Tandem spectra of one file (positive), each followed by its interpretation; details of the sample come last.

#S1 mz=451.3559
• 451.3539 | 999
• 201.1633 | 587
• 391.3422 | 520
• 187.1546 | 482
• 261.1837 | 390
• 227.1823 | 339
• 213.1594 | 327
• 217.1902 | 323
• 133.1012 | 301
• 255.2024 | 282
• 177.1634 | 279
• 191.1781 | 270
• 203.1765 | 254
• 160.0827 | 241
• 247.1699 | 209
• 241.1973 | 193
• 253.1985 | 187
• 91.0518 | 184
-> The ion is C31H47O2+. This scan alone may not settle the call. Some main peaks are unassigned, so the spectrum may be mixed. Retention time: 7.9 min.

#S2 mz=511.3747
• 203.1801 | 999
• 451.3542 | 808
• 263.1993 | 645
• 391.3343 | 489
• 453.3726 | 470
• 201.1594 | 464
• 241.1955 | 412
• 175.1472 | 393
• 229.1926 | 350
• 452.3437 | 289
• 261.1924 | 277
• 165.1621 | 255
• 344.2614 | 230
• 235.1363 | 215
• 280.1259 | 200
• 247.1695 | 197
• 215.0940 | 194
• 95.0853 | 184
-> The ion is C33H51O4+. This scan alone may not settle the call. Retention time: 7.9 min.

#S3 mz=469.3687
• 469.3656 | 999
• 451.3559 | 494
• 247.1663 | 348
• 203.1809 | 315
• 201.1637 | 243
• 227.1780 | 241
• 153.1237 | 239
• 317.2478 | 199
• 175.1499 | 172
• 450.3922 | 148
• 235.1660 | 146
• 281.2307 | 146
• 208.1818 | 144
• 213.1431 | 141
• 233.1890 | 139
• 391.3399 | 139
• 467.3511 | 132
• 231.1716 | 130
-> Ion formula probably C31H49O3+. Retention time: 7.9 min.

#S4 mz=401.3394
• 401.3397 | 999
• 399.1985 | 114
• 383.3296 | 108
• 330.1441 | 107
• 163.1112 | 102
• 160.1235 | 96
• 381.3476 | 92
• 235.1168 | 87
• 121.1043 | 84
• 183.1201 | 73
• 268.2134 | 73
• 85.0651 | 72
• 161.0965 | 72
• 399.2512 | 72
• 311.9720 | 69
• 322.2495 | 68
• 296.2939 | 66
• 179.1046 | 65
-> The ion is C27H45O2+. This scan alone may not settle the call. Retention time: 8.0 min.

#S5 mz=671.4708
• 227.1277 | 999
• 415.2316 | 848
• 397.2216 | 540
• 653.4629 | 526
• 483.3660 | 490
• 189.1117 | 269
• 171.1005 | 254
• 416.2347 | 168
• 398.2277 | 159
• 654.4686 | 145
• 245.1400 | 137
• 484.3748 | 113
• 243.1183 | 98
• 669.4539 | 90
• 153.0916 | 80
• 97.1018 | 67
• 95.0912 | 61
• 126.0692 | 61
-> Ion formula probably C37H67O10+. Retention time: 8.1 min.
Annotated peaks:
  97.1018 C7H13+
  153.0916 C9H13O2+
  171.1005 C9H15O3+
  189.1117 C9H17O4+
  227.1277 C12H19O4+
  243.1183 C19H15+
  245.1400 C12H21O5+
  397.2216 C21H33O7+
  415.2316 C21H35O8+
  483.3660 C28H51O6+
  653.4629 C37H65O9+ (H2O lost)

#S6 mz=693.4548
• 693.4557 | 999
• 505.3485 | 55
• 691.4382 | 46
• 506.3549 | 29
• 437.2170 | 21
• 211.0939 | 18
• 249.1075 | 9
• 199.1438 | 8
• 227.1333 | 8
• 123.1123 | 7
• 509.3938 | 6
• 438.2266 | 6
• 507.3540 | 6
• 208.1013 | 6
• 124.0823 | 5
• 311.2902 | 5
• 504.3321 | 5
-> Ion formula probably C37H66NaO10+. Retention time: 8.1 min.
Annotated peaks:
  211.0939 C9H16NaO4+
  437.2170 C21H34NaO8+
  509.3938 C32H54NaO3+
  693.4557 C37H66NaO10+ (precursor)

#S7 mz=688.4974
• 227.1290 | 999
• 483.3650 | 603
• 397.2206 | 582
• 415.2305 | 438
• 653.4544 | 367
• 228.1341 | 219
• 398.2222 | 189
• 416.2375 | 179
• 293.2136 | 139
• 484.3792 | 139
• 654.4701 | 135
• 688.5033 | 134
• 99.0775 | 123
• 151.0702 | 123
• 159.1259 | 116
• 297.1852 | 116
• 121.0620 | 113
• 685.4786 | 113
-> Ion formula probably C37H70NO10+. Retention time: 8.1 min.
Annotated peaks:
  227.1290 C12H19O4+
  293.2136 C21H27N+•
  297.1852 C20H25O2+
  415.2305 C21H35O8+
  416.2375 C21H36O8+•
  483.3650 C28H51O6+
  654.4701 C37H66O9+•
  688.5033 C37H70NO10+ (precursor)

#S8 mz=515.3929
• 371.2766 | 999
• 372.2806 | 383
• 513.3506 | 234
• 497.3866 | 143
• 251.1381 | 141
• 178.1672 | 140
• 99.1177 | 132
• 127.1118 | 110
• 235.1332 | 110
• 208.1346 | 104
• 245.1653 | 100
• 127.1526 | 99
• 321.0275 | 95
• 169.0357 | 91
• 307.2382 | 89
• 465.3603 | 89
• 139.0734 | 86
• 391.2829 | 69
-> Ion formula probably C29H55O7+. Retention time: 8.1 min.
Annotated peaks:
  99.1177 C7H15+
  127.1118 C8H15O+
  235.1332 C14H19O3+
  371.2766 C21H39O5+
  465.3603 C28H49O5+ (CH6O2 lost)
  497.3866 C29H53O6+ (H2O lost)

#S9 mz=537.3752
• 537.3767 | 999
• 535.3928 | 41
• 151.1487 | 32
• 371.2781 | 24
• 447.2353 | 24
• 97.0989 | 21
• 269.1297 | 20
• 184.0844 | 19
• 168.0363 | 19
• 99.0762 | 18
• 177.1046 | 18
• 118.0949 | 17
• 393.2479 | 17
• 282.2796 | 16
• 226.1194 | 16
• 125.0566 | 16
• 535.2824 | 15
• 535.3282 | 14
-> Ion formula probably C29H54NaO7+. Another ion of the same compound would help confirm this. Retention time: 8.1 min.

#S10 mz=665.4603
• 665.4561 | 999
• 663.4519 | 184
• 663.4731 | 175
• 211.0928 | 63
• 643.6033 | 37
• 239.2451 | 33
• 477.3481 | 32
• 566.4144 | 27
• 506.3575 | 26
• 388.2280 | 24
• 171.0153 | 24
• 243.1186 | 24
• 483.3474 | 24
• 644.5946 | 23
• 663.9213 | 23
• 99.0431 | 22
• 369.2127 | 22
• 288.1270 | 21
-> Ion formula probably C36H66NaO9+. Another ion of the same compound would help confirm this. Retention time: 8.1 min.

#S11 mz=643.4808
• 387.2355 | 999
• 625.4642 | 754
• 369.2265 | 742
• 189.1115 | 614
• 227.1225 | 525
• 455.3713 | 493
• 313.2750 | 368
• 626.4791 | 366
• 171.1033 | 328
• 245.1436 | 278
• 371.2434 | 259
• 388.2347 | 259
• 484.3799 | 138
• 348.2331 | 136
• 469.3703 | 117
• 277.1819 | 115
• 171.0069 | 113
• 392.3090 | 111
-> Ion formula probably C36H67O9+. Retention time: 8.1 min.
Annotated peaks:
  189.1115 C9H17O4+
  313.2750 C19H37O3+
  369.2265 C20H33O6+
  371.2434 C20H35O6+
  387.2355 C20H35O7+
  455.3713 C27H51O5+
  625.4642 C36H65O8+ (H2O lost)
  626.4791 C36H66O8+•

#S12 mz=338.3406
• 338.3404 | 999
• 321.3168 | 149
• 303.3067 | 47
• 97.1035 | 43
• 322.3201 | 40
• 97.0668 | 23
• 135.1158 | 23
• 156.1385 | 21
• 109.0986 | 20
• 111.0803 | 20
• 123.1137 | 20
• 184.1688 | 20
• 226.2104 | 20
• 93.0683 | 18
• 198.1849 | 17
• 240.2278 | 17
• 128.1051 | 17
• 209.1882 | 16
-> Probably FA 22:1 amide, C22H43NO, as [M+H]+. Retention time: 8.3 min.

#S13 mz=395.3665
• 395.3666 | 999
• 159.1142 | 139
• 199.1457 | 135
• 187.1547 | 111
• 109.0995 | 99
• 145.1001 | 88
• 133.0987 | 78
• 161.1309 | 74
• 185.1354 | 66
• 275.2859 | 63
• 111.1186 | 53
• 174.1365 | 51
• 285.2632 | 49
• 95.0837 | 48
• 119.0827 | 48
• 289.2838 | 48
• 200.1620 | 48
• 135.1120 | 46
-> Ion formula probably C29H47+. Retention time: 8.3 min.

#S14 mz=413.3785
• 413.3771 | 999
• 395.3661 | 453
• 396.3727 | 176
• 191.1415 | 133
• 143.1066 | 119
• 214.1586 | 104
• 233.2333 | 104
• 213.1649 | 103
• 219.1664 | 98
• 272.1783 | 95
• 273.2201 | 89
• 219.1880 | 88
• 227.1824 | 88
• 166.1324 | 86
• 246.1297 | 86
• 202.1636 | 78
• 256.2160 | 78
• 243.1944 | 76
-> The ion is C29H49O+. Retention time: 8.3 min.

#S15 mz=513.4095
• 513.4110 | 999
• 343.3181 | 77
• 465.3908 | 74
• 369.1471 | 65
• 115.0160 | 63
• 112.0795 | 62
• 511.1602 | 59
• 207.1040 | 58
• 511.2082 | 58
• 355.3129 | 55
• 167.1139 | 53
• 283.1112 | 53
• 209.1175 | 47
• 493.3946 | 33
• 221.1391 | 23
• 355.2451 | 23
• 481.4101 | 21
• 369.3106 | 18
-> Ion formula probably C28H58NaO6+. Another ion of the same compound would help confirm this. Retention time: 8.4 min.

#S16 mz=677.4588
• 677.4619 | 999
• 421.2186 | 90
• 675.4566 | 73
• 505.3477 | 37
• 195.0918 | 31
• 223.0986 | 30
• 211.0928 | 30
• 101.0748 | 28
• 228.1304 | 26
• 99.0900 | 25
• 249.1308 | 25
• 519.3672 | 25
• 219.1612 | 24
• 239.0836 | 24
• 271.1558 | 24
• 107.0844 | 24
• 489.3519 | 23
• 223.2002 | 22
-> Ion formula probably C37H66NaO9+. Another ion of the same compound would help confirm this. Retention time: 8.4 min.

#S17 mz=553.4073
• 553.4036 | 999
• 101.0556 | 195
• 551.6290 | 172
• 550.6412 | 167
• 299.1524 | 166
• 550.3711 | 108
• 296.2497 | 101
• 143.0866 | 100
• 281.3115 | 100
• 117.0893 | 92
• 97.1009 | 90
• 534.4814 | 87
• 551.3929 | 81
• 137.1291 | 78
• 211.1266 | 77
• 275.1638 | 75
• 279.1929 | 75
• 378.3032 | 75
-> Small ions: 143.0866 C11H11+, 97.1009 C7H13+. No formula scored well. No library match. Retention time: 8.6 min.

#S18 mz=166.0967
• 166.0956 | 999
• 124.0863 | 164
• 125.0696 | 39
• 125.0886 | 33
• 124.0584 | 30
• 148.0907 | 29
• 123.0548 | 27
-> Neutral losses: C2H2O to 124.0863. Tentative formulas, best first: C8H12N3O+ (59% of fragment height). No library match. Retention time: 8.6 min.

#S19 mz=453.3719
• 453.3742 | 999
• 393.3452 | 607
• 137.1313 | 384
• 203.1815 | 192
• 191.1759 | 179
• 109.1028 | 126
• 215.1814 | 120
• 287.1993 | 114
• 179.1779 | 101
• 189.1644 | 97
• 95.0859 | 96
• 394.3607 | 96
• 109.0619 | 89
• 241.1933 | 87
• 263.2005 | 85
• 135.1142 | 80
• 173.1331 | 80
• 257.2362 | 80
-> The ion is C31H49O2+. May be an in-source fragment. Retention time: 8.8 min.

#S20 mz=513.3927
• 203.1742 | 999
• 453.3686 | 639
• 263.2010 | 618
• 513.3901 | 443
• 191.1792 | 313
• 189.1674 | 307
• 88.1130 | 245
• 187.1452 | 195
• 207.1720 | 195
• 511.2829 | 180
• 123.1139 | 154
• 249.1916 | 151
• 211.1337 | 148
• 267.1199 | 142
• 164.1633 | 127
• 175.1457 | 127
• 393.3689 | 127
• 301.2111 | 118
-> The ion is C33H53O4+. Some main peaks are unassigned, so the spectrum may be mixed. Retention time: 8.8 min.

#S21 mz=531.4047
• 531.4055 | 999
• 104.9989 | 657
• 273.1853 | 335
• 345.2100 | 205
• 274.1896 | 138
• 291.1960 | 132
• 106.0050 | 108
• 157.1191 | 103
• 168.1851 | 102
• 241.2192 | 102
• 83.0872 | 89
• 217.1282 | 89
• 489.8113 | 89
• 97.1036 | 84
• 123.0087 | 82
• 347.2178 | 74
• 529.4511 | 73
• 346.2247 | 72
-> Ion formula probably C30H59O5S+. Retention time: 8.9 min.

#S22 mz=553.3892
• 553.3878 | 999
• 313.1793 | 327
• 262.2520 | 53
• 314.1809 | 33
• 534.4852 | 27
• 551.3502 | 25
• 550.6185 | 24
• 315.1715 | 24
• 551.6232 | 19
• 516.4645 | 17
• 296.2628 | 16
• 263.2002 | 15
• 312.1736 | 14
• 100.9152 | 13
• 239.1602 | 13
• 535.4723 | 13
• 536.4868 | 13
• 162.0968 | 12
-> Tentatively vitamin e succinate, Cc1c(C)c2c(c(C)c1OC(=O)CCC(=O)O)CCC(C)(CCCC(C)CCCC(C)CCCC(C)C)O2 or a related isomer (C33H54O5, [M+Na]+). This scan alone may not settle the call. Retention time: 8.9 min.
Annotated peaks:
  263.2002 C17H27O2+
  553.3878 C33H54NaO5+ (precursor)
Ranked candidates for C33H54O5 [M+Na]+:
  0.54 vitamin e succinate, Cc1c(C)c2c(c(C)c1OC(=O)CCC(=O)O)CCC(C)(CCCC(C)CCCC(C)CCCC(C)C)O2
  0.46 something else

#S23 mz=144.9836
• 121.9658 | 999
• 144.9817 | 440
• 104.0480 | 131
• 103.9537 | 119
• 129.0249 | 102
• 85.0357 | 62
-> Ion formula probably C5H2N2NaS+. This scan alone may not settle the call. Some main peaks are unassigned, so the spectrum may be mixed. Retention time: 8.9 min.

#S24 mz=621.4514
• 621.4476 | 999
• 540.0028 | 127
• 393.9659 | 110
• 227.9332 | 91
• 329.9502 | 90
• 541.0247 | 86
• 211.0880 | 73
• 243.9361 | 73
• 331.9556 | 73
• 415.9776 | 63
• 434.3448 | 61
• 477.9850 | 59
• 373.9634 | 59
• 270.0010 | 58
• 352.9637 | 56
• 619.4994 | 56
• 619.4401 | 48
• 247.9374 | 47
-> Ion formula probably C38H62NaO5+. Another ion of the same compound would help confirm this. Retention time: 8.9 min.

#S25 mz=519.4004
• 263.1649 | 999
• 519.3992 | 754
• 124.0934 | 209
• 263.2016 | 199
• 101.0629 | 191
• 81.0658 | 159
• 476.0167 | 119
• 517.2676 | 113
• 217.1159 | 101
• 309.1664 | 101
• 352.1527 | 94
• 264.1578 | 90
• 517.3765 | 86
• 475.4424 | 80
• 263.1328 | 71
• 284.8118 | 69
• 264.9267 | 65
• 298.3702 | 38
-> C30H56NaO5+; most likely C30H56O5 as [M+Na]+. No structure assigned. Class: Fatty Acyls. This scan alone may not settle the call. Retention time: 9.0 min.
Annotated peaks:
  263.1649 C16H23O3+
  263.2016 C17H27O2+
  309.1664 C15H26NaO5+
  519.3992 C30H56NaO5+ (precursor)

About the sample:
Organism: Homo sapiens
Instrument: maXis
Preparation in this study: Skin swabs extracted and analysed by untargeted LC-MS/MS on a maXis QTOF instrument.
Material: skin swab
Clinical group: healthy
Study: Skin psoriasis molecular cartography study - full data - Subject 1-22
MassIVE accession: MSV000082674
